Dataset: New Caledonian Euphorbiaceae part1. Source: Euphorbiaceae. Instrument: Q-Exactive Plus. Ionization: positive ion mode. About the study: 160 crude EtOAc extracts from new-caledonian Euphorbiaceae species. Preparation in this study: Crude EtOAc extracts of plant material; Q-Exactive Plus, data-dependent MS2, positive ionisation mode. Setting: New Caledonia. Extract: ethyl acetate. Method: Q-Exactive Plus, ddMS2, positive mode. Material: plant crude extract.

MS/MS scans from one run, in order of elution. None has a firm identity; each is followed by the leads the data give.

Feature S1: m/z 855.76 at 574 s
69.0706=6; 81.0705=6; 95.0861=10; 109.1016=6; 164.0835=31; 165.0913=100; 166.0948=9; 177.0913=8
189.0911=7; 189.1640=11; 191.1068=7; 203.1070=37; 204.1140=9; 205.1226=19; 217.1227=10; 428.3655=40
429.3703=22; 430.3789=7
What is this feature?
By mass alone: 109.1016 C8H13+, 95.0861 C7H11+, 81.0705 C6H9+, 69.0706 C5H9+.

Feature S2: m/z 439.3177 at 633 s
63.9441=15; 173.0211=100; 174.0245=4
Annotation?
Unknown.

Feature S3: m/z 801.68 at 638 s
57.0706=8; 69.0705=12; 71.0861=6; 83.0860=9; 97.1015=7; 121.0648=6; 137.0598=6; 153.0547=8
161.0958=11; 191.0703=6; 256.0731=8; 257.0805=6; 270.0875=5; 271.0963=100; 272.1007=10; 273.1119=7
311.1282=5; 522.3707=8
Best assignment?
By mass alone: 153.0547 C8H9O3+, 121.0648 C8H9O+, 97.1015 C7H13+, 83.0860 C6H11+, 71.0861 C5H11+, 69.0705 C5H9+, 57.0706 C4H9+.

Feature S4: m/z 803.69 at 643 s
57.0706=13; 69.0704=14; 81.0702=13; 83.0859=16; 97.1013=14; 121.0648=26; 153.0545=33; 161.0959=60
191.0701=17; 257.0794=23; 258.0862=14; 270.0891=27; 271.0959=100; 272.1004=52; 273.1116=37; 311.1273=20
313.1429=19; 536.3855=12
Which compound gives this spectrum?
By mass alone: 153.0545 C8H9O3+, 121.0648 C8H9O+, 97.1013 C7H13+, 83.0859 C6H11+, 81.0702 C6H9+, 69.0704 C5H9+.

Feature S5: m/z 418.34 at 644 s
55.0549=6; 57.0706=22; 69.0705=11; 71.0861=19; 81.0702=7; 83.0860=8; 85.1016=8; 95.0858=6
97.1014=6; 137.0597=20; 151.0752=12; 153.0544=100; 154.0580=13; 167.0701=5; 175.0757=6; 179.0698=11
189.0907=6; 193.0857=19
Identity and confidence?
Composition C27H45O3+; not identified further. What was isolated is the M+1 isotope of that ion. Confidence 0.92.

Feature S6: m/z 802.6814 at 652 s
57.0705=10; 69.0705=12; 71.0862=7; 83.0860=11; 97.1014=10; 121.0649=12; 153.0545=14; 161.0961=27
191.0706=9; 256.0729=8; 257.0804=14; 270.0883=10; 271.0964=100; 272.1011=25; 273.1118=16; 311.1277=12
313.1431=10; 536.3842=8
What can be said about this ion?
By mass alone: 153.0545 C8H9O3+, 121.0649 C8H9O+, 97.1014 C7H13+, 83.0860 C6H11+, 71.0862 C5H11+, 69.0705 C5H9+, 57.0705 C4H9+.

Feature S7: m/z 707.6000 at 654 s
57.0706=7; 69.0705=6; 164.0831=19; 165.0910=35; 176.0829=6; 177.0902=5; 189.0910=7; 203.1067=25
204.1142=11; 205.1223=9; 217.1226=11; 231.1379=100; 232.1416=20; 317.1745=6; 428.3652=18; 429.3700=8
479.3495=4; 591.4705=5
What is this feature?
By mass alone: 69.0705 C5H9+, 57.0706 C4H9+.
